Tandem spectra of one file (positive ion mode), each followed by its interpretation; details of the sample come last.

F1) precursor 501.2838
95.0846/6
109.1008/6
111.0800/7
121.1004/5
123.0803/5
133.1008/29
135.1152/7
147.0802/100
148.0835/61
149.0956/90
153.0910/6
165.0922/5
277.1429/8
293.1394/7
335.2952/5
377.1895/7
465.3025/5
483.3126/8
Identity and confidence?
C29H41O7+; most likely C29H40O7 as [M+H]+. No structure assigned. Observed at 7.2 min.
Peaks:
  277.1429 C16H21O4+
  153.0910 C9H13O2+
  149.0956 C10H13O+
  147.0802 C10H11O+
  133.1008 C10H13+
  123.0803 C8H11O+
  121.1004 C9H13+
  111.0800 C7H11O+
  109.1008 C8H13+
  95.0846 C7H11+

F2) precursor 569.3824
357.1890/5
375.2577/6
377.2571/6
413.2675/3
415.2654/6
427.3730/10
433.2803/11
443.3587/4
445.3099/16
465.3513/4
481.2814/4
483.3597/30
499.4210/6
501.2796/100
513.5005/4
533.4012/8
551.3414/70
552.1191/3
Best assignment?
Composition C35H53O6+; not identified further. This scan alone may not settle the call. Much of the strong signal is not assigned to this ion. Observed at 7.0 min.

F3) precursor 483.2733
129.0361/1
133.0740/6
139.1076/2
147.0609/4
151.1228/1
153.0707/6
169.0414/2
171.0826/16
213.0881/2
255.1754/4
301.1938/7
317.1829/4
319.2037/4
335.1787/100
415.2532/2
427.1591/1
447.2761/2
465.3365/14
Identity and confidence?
Ion formula probably C29H39O6+. Another ion of the same compound would help confirm this. Observed at 7.2 min.
Peaks:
  335.1787 C26H23+ loss of C3H16O6
  319.2037 C23H27O+ loss of C6H12O5
  301.1938 C23H25+ loss of C6H14O6

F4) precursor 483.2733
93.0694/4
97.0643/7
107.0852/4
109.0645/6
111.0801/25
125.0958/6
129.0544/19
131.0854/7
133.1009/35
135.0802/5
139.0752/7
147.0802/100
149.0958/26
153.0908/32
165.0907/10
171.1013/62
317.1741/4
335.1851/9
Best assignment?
Ion formula probably C29H39O6+. Observed at 7.2 min.
Peaks:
  335.1851 C19H27O5+ loss of C10H12O
  317.1741 C19H25O4+ loss of C10H14O2
  171.1013 C9H15O3+
  165.0907 C10H13O2+
  153.0908 C9H13O2+
  149.0958 C10H13O+
  147.0802 C10H11O+
  139.0752 C8H11O2+
  135.0802 C9H11O+
  133.1009 C10H13+
  131.0854 C10H11+
  129.0544 C6H9O3+
  125.0958 C8H13O+
  111.0801 C7H11O+
  109.0645 C7H9O+
  97.0643 C6H9O+
Possible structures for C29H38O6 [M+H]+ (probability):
  C=CCC1OC(c2ccc(CCC)cc2)OC2C(C(O)CO)OC(c3ccc(CCC)cc3)OC12 11%
  not listed 89%

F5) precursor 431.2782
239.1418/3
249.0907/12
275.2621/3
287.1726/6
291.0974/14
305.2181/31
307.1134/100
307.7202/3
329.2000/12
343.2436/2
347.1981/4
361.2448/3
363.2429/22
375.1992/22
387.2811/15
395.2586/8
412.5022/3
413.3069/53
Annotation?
Composition C26H39O5+; not identified further. This scan alone may not settle the call. Much of the strong signal is not assigned to this ion. Observed at 7.3 min.

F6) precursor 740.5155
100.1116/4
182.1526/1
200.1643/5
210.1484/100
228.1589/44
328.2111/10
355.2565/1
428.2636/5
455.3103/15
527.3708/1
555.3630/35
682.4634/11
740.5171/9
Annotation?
Ion formula probably C38H70N5O9+. Another ion of the same compound would help confirm this. Observed at 7.1 min.
Peaks:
  740.5171 C38H70N5O9+ (precursor)
  682.4634 C36H64N3O9+ loss of C2H6N2
  555.3630 C29H51N2O8+ loss of C9H19N3O
  455.3103 C24H43N2O6+
  428.2636 C22H38NO7+
  228.1589 C12H22NO3+
  210.1484 C12H20NO2+
  200.1643 C11H22NO2+

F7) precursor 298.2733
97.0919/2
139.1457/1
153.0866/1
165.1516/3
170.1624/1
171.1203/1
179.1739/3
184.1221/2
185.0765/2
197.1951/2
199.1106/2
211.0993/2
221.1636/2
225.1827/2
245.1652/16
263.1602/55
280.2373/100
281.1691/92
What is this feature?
Ion formula probably C18H36NO2+. Much of the strong signal is not assigned to this ion. Observed at 7.0 min.

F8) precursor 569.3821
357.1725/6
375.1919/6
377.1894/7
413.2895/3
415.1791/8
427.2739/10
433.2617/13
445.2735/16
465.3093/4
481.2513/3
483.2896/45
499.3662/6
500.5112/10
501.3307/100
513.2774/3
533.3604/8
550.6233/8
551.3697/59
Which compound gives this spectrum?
Composition C35H53O6+; not identified further. This scan alone may not settle the call. Much of the strong signal is not assigned to this ion. Observed at 7.2 min.

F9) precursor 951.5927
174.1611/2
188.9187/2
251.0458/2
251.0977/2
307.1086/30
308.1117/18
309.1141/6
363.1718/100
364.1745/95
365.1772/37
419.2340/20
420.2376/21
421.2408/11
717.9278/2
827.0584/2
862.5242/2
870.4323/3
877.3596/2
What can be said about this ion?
Ion formula probably C56H87O8P2+. What was isolated is the M+2 isotope of that ion. Observed at 7.0 min.

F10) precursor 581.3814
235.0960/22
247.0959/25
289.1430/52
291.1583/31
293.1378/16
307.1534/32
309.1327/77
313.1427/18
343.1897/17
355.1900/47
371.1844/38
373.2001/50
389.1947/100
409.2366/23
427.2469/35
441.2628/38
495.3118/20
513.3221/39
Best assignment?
Ion formula probably C36H53O6+. Observed at 7.3 min.
Peaks:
  513.3221 C31H45O6+ loss of C5H8
  495.3118 C31H43O5+ loss of C5H10O
  441.2628 C27H37O5+ loss of C9H16O
  427.2469 C26H35O5+ loss of C10H18O
  409.2366 C26H33O4+ loss of C10H20O2
  389.1947 C22H29O6+ loss of C14H24
  373.2001 C22H29O5+
  371.1844 C22H27O5+
  355.1900 C22H27O4+
  343.1897 C21H27O4+
  313.1427 C19H21O4+
  309.1327 C16H21O6+
  307.1534 C17H23O5+
  293.1378 C16H21O5+
  291.1583 C17H23O4+
  289.1430 C17H21O4+
  247.0959 C14H15O4+
  235.0960 C13H15O4+

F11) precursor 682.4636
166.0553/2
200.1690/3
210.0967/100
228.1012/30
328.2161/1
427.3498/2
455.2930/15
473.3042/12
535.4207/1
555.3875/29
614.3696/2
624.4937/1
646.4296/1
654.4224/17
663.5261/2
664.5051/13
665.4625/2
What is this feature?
[M+H]+ of C36H63N3O9; a weak lead is Enniatin A, CCC(C)C1C(=O)OC(C(C)C)C(=O)N(C)C(C(C)CC)C(=O)OC(C(C)C)C(=O)N(C)C(C(C)CC)C(=O)OC(C(C)C)C(=O)N1C or something close to it. Class: Peptidomimetics. This scan alone may not settle the call. Observed at 7.0 min.
Peaks:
  555.3875 C31H55O8+ loss of C5H9N3O
  455.2930 C20H43N2O9+
  228.1012 C14H14NO2+
  210.0967 C7H16NO6+
Possible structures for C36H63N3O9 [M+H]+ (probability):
  Enniatin A, CCC(C)C1C(=O)OC(C(C)C)C(=O)N(C)C(C(C)CC)C(=O)OC(C(C)C)C(=O)N(C)C(C(C)CC)C(=O)OC(C(C)C)C(=O)N1C 70%
  not listed 30%

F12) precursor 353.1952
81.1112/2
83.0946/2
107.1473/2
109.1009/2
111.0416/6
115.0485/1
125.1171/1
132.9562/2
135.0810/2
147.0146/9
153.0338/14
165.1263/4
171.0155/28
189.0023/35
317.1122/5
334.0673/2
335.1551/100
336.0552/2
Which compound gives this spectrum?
Composition C19H29O6+; not identified further. This scan alone may not settle the call. Much of the strong signal is not assigned to this ion. Observed at 7.1 min.

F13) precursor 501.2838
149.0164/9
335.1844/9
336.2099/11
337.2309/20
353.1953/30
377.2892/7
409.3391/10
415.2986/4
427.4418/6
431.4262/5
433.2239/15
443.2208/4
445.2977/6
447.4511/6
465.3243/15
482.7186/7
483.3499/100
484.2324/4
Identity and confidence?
Ion formula probably C29H41O7+. This scan alone may not settle the call. Much of the strong signal is not assigned to this ion. Observed at 7.2 min.

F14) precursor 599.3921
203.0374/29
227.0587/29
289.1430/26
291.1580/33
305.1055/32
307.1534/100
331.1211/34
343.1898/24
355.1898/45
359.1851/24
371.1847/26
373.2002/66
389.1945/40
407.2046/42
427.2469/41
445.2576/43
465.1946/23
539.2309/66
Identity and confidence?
Ion formula probably C36H55O7+. Observed at 7.3 min.
Peaks:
  445.2576 C26H37O6+ loss of C10H18O
  427.2469 C26H35O5+ loss of C10H20O2
  407.2046 C22H31O7+ loss of C14H24
  389.1945 C22H29O6+
  373.2002 C22H29O5+
  371.1847 C22H27O5+
  359.1851 C21H27O5+
  355.1898 C22H27O4+
  343.1898 C21H27O4+
  307.1534 C17H23O5+
  291.1580 C17H23O4+
  289.1430 C17H21O4+

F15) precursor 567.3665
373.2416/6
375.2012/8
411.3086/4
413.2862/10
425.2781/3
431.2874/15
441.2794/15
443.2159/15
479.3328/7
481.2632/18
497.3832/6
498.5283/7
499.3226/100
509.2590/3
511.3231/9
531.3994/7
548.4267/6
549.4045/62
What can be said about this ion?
Composition C35H51O6+; not identified further. This scan alone may not settle the call. Observed at 7.2 min.

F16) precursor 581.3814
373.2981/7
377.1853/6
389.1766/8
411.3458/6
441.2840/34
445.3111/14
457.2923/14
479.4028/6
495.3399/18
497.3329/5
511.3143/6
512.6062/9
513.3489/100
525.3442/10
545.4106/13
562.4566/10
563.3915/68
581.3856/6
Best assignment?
Ion formula probably C36H53O6+. This scan alone may not settle the call. Much of the strong signal is not assigned to this ion. Observed at 7.3 min.

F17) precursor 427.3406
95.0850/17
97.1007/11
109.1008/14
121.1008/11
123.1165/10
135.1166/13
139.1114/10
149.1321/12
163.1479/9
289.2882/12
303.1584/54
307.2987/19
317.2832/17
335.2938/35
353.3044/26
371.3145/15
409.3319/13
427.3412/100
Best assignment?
Ion formula probably C25H47O5+. Observed at 6.9 min.
Peaks:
  427.3412 C25H47O5+ (precursor)
  409.3319 C25H45O4+ loss of H2O
  371.3145 C22H43O4+ loss of C3H4O
  353.3044 C22H41O3+ loss of C3H6O2
  335.2938 C22H39O2+ loss of C3H8O3
  317.2832 C22H37O+ loss of C3H10O4
  307.2987 C21H39O+ loss of C4H8O4
  289.2882 C21H37+ loss of C4H10O5
  163.1479 C12H19+
  149.1321 C11H17+
  139.1114 C9H15O+
  135.1166 C10H15+
  123.1165 C9H15+
  121.1008 C9H13+
  109.1008 C8H13+
  97.1007 C7H13+
  95.0850 C7H11+

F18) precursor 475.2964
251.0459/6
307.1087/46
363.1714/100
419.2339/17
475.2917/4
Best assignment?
[M+H]+ of C28H43O4P; best candidate, uncertain: bis(2,4-ditert-butylphenyl) hydrogen phosphate, CC(C)(C)c1ccc(OP(=O)(O)Oc2ccc(C(C)(C)C)cc2C(C)(C)C)c(C(C)(C)C)c1. Class: Organic phosphoric acids and derivatives. Observed at 7.1 min.
Peaks:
  475.2917 C28H44O4P+ (precursor)
  419.2339 C24H36O4P+ loss of C4H8
  363.1714 C20H28O4P+ loss of C8H16
  307.1087 C16H20O4P+ loss of C12H24
  251.0459 C12H12O4P+
Possible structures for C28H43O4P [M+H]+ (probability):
  bis(2,4-ditert-butylphenyl) hydrogen phosphate, CC(C)(C)c1ccc(OP(=O)(O)Oc2ccc(C(C)(C)C)cc2C(C)(C)C)c(C(C)(C)C)c1 59%
  not listed 41%

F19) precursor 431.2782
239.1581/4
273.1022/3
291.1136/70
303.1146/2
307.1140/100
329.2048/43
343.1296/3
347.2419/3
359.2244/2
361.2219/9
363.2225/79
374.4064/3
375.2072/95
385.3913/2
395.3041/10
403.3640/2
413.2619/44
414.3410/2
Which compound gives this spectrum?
Composition C26H39O5+; not identified further. This scan alone may not settle the call. Much of the strong signal is not assigned to this ion. Observed at 7.1 min.

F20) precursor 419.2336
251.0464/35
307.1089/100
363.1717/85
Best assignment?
[M+H]+ of C24H35O4P; a weak lead is CC(C)(C)c1ccc(OP(=O)(O)Oc2ccccc2C(C)(C)C)c(C(C)(C)C)c1 or something close to it. Class: Organic phosphoric acids and derivatives. Observed at 7.0 min.
Peaks:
  363.1717 C20H28O4P+ loss of C4H8
  307.1089 C16H20O4P+ loss of C8H16
  251.0464 C12H12O4P+ loss of C12H24
Possible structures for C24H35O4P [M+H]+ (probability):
  CC(C)(C)c1ccc(OP(=O)(O)Oc2ccccc2C(C)(C)C)c(C(C)(C)C)c1 22%
  CC(C)(C)c1ccc(OP(=O)(O)Oc2ccc(C(C)(C)C)cc2C(C)(C)C)cc1 (in silico) 5%
  not listed 73%

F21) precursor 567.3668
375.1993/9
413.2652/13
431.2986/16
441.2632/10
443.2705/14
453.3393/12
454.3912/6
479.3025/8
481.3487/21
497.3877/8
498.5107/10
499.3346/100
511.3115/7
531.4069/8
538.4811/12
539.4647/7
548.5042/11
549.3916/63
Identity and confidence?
Composition C35H51O6+; not identified further. This scan alone may not settle the call. Much of the strong signal is not assigned to this ion. Observed at 7.1 min.

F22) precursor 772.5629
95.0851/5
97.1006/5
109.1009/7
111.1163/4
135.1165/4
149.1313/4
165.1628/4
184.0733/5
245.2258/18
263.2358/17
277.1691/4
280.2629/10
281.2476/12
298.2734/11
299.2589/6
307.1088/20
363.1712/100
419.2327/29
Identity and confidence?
Small ions: 109.1009 C8H13+, 95.0851 C7H11+. Observed at 7.0 min.

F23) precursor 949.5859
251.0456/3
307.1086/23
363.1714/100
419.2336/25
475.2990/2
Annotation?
Ion formula probably C56H87O8P2+. Observed at 7.0 min.
Peaks:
  419.2336 C24H36O4P+
  363.1714 C20H28O4P+
  307.1086 C16H20O4P+
Possible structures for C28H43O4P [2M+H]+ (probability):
  bis(2,4-ditert-butylphenyl) hydrogen phosphate, CC(C)(C)c1ccc(OP(=O)(O)Oc2ccc(C(C)(C)C)cc2C(C)(C)C)c(C(C)(C)C)c1 30%
  bis(2,6-ditert-butylphenyl) hydrogen phosphate, CC(C)(C)c1cccc(C(C)(C)C)c1OP(=O)(O)Oc1c(C(C)(C)C)cccc1C(C)(C)C 6%
  bis(2,3-ditert-butylphenyl) hydrogen phosphate, CC(C)(C)c1cccc(OP(=O)(O)Oc2cccc(C(C)(C)C)c2C(C)(C)C)c1C(C)(C)C 3%
  not listed 61%

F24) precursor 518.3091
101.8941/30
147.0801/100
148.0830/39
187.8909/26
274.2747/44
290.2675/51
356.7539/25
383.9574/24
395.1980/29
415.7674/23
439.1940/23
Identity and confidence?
Ion formula probably C29H44NO7+. Another ion of the same compound would help confirm this. Observed at 7.2 min.

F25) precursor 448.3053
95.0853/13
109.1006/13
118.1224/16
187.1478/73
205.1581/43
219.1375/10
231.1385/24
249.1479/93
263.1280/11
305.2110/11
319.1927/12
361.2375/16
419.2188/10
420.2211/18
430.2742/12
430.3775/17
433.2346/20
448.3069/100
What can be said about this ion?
Ion formula probably C26H42NO5+. Observed at 7.3 min.
Peaks:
  448.3069 C26H42NO5+ (precursor)
  361.2375 C22H33O4+ loss of C4H9NO
  305.2110 C19H29O3+ loss of C7H13NO2
  263.1280 C15H19O4+ loss of C11H23NO
  249.1479 C15H21O3+ loss of C11H21NO2
  231.1385 C15H19O2+
  219.1375 C14H19O2+
  205.1581 C14H21O+
  187.1478 C14H19+
  109.1006 C8H13+
  95.0853 C7H11+

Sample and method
Source given for the study: soil microbial community
Mass spectrometer: LTQ Orbitrap Velos Pro
Sample: material: arid grassland soil; method: LC-MS/MS positive mode, reversed-phase lipidomics; treatment: rewetting with water to 19% gravimetric water; time: 180 min after wet-up
Study: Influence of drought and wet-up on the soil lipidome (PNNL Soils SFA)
